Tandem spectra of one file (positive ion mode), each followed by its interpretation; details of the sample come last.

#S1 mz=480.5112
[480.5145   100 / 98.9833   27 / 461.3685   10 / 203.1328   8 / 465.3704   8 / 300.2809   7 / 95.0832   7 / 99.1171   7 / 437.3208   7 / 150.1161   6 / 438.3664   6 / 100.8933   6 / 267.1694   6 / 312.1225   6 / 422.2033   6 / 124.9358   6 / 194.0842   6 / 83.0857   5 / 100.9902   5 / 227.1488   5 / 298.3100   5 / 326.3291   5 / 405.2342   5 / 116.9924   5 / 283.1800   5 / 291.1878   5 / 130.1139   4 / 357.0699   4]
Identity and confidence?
Ion formula probably C32H66NO+. A better scan would help confirm this. RT = 570 s

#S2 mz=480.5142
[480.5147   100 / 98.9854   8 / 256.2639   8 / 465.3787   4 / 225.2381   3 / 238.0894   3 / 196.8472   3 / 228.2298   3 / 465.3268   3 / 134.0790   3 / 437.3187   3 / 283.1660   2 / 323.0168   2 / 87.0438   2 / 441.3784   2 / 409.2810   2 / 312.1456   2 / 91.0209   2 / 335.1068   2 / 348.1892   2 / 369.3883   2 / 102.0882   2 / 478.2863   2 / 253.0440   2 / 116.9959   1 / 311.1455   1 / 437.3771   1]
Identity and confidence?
Ion formula probably C32H66NO+. A better scan would help confirm this. RT = 570 s

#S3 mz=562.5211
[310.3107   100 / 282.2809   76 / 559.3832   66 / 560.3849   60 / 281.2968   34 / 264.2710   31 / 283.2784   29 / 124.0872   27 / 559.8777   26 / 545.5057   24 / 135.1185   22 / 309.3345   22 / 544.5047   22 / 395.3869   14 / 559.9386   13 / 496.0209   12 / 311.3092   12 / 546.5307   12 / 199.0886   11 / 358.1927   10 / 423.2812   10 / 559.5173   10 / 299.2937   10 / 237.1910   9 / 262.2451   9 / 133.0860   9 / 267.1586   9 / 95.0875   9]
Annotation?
Ion formula probably C36H68NO3+. RT = 571 s

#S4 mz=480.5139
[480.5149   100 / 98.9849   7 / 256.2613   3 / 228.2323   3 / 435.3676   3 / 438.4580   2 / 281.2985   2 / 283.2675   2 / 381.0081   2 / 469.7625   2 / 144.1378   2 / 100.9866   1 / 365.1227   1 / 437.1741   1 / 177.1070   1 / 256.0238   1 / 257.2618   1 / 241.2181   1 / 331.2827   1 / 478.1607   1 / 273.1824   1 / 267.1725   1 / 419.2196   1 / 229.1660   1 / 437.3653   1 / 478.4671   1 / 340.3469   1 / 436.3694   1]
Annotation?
Ion formula probably C32H66NO+. A better scan would help confirm this. RT = 571 s

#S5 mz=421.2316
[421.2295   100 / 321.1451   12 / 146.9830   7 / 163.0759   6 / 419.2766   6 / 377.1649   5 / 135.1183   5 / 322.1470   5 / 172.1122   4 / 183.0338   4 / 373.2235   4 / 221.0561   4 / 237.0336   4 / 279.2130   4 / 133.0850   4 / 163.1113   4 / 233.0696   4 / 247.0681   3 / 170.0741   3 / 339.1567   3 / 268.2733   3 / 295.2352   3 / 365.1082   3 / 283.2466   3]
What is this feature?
Likely Tri(butoxyethyl)phosphate, CCCCOCCOP(=O)(OCCOCCCC)OCCOCCCC (C18H39O7P, [M+Na]+). RT = 582 s

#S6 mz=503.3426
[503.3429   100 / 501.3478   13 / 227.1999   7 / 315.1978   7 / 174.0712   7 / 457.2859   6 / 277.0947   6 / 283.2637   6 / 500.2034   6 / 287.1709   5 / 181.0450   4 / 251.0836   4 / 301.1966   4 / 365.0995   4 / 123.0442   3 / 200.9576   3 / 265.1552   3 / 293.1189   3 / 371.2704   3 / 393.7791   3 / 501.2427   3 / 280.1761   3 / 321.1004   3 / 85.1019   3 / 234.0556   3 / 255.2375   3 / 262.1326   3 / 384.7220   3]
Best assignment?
Fragments with one fitting formula: 123.0442 C7H7O2+, 85.1019 C6H13+. No formula scored well. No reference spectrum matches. RT = 583 s

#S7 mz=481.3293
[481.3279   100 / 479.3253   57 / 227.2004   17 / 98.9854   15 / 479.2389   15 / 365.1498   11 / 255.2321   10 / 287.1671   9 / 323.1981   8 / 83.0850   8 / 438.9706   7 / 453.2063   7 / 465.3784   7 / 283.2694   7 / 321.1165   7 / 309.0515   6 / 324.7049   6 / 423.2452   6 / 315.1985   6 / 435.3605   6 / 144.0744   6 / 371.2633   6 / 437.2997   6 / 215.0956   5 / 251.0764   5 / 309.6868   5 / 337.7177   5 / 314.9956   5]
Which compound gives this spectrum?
Fragments with one fitting formula: 83.0850 C6H11+. No formula scored well. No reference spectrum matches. RT = 585 s

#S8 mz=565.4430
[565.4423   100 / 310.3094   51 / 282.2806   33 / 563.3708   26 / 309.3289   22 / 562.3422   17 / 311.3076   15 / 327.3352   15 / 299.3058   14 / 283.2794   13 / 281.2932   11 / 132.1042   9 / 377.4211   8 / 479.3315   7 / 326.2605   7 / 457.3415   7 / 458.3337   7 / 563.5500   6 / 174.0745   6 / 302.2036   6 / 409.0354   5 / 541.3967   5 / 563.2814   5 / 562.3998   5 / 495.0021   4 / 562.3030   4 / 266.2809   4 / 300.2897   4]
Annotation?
Ion formula probably C32H62NaO6+. This ion alone may not settle the call. Much of the strong signal is not assigned to this ion. RT = 586 s

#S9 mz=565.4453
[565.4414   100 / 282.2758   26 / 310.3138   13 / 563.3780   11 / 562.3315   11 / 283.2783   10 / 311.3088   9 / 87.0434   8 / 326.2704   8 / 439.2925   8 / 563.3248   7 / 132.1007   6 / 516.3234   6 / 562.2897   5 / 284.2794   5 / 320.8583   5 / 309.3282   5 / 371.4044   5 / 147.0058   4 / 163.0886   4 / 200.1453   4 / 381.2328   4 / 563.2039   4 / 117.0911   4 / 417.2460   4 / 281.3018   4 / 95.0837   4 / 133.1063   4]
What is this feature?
Ion formula probably C32H62NaO6+. This ion alone may not settle the call. RT = 586 s

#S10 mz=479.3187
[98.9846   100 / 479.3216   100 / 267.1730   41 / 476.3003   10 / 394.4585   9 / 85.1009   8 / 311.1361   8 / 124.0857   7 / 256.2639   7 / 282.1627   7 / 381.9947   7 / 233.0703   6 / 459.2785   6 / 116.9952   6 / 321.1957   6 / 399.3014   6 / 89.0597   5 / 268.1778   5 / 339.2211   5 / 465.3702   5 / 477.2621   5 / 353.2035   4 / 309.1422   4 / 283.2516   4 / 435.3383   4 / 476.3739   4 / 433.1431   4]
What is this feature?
Fragments with one fitting formula: 89.0597 C4H9O2+, 85.1009 C6H13+. No formula scored well. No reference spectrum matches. RT = 590 s

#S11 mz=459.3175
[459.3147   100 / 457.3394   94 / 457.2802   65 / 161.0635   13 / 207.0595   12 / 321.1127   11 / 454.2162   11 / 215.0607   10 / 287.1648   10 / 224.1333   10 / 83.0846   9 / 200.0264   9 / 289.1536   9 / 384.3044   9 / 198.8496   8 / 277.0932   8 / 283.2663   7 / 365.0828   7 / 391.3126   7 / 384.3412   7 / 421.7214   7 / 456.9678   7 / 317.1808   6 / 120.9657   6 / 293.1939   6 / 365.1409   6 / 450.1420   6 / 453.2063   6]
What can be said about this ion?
Fragments with one fitting formula: 83.0846 C6H11+. No formula scored well. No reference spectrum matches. RT = 590 s

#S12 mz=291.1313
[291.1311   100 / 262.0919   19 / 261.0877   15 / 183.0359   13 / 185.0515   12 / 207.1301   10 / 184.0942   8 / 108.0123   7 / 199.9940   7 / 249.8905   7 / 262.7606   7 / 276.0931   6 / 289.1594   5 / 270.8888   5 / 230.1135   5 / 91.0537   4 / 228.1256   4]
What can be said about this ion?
Ion formula probably C20H20P+. A better scan would help confirm this. RT = 591 s

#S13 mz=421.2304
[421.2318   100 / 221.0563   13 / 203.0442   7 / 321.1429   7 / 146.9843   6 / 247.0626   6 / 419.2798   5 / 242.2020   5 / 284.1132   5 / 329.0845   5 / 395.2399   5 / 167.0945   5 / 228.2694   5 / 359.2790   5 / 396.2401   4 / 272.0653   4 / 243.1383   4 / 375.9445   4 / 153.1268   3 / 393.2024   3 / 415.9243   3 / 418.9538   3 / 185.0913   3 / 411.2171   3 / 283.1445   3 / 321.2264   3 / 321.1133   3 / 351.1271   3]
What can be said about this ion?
Ion formula probably C18H39NaO7P+. RT = 593 s

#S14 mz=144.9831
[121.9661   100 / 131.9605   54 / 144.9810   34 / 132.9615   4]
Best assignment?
Ion formula probably C5H2N2NaS+. A better scan would help confirm this. Much of the strong signal is not assigned to this ion. RT = 595 s

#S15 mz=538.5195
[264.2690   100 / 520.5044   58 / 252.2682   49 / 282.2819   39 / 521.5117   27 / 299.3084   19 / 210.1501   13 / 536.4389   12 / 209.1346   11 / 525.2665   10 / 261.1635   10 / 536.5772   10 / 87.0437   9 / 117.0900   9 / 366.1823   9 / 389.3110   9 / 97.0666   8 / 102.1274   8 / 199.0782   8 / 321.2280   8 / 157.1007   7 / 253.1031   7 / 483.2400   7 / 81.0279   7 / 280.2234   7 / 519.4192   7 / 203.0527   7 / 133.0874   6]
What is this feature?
Probably Cer 34:1;O2, C34H67NO3, as [M+H]+. RT = 595 s

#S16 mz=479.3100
[98.9843   100 [H4O4P+] / 311.1363   17 / 125.1014   13 / 145.0809   9 / 87.0438   9 [C4H7O2+] / 281.2954   8 / 199.0111   7 / 267.1751   7 / 323.1163   7 / 268.1771   7 / 476.3108   6 / 133.0894   6 / 125.0407   6 / 265.1639   6 / 477.3525   6 / 100.9902   5 / 435.3656   5 / 477.3073   4 / 124.9389   4]
Best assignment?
Ion formula probably C24H48O7P+. A better scan would help confirm this. Estimated probability 0.59. RT = 597 s

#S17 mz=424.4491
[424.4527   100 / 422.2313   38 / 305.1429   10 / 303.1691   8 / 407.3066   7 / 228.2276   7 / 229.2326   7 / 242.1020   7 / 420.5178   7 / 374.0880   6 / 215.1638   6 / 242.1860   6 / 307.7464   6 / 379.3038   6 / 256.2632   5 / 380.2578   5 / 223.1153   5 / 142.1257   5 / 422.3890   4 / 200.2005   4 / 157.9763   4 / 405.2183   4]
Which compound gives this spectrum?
Ion formula probably C28H58NO+. A better scan would help confirm this. RT = 598 s

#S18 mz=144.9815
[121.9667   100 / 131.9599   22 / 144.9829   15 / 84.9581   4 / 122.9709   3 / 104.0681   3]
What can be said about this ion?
Reads as inorganic or metal-containing ion. Estimated probability 0.80. RT = 603 s

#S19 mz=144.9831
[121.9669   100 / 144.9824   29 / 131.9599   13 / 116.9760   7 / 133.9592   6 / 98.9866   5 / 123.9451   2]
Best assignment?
Reads as inorganic or metal-containing ion. Estimated probability 0.80. RT = 604 s

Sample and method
Source: Homo sapiens
Instrument: maXis impact HD
This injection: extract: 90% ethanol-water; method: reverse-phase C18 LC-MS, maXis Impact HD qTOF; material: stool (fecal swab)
Study: American Gut Phase 1 - Metabolomics
Tags: human, stool, fecal, metabolome
